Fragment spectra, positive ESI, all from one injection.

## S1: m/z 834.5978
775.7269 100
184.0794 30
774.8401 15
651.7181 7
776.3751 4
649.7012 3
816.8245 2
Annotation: Best ion formula, uncertain: C48H85NO8P+. Much of the strong signal is not assigned to this ion. Observed at 3559 s.

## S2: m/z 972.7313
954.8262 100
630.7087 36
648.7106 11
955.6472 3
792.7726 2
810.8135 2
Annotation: Ion formula C54H102NO13+; adduct and structure open. This scan alone may not settle the call. Much of the strong signal is not assigned to this ion. Observed at 3568 s.

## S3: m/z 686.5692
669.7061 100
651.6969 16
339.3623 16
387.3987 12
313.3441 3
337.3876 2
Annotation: Ion formula C43H76NO5+; adduct and structure open. This scan alone may not settle the call. Much of the strong signal is not assigned to this ion. Observed at 3538 s.

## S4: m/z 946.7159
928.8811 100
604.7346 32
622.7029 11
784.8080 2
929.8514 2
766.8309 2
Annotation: Ion formula C52H100NO13+; adduct and structure open. This scan alone may not settle the call. Much of the strong signal is not assigned to this ion. Observed at 3575 s.

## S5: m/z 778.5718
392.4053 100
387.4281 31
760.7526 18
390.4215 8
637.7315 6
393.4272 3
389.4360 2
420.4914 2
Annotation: Ion formula C45H81NO7P+; adduct and structure open. This scan alone may not settle the call. Much of the strong signal is not assigned to this ion. Observed at 3557 s.

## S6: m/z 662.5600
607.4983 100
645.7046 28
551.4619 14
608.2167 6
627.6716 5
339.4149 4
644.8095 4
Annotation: Best ion formula, uncertain: C41H74NO5+. The selected precursor is its M+2 isotope peak. Observed at 3532 s.

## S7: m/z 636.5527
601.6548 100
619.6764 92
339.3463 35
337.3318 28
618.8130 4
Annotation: Ion formula C39H74NO5+; adduct and structure open. This scan alone may not settle the call. Much of the strong signal is not assigned to this ion. Observed at 3541 s.

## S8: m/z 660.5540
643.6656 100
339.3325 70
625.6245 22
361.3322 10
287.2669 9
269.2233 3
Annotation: Likely inorganic or metal-containing ion. Estimated probability 0.80. Observed at 3537 s.

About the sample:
Sample origin: Mus musculus; MERS coronavirus
Instrument: LTQ Orbitrap Velos
Preparation in this study: MPLEx chloroform/methanol extraction of lung homogenate; lipid (organic) phase analysed by LC-MS/MS on an LTQ Orbitrap Velos, positive mode, HSS T3 column.
Dose: 5x10^6 pfu
Material: lung
Strain: C57BL/6J-hDPP4
Time: day 4
Method: lipidomics LC-MS/MS positive mode, LTQ Orbitrap Velos, HSS T3
Treatment: icMERS-CoV MA1 infection, 5x10^6 pfu
Title: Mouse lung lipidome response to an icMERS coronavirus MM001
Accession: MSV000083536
